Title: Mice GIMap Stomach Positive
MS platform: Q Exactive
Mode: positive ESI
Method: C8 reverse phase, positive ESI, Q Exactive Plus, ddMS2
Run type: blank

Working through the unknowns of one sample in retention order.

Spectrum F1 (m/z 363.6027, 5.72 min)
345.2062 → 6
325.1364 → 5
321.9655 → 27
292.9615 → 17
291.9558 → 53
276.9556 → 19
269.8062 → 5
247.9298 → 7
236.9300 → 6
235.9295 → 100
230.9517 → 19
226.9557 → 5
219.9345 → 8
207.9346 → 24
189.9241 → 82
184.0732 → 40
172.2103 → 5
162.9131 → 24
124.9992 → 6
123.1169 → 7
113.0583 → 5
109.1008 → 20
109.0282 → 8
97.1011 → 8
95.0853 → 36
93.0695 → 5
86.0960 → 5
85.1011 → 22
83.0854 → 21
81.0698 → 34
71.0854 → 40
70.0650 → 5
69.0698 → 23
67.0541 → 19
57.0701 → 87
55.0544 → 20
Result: By mass alone: 123.1169 C9H15+, 109.1008 C8H13+, 109.0282 C6H5O2+, 97.1011 C7H13+, 95.0853 C7H11+, 93.0695 C7H9+, 85.1011 C6H13+, 83.0854 C6H11+, 81.0698 C6H9+, 71.0854 C5H11+, 69.0698 C5H9+, 67.0541 C5H7+, 57.0701 C4H9+, 55.0544 C4H7+.

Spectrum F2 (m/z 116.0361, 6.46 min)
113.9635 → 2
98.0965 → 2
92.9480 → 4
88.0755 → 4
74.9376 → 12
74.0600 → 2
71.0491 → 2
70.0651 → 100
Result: Tentative composition C4H6NO3+. Much of the strong signal is not assigned to this ion.

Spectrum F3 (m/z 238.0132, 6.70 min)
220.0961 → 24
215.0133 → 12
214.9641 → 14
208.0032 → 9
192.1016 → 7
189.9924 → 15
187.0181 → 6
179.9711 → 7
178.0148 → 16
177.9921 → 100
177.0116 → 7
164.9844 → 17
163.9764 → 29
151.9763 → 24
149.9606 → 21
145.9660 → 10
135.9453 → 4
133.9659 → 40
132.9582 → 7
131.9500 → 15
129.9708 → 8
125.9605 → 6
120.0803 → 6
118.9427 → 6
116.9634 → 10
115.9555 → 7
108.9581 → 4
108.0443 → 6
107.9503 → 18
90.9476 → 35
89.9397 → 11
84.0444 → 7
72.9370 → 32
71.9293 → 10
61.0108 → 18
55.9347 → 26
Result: Reads as inorganic or metal-containing ion.
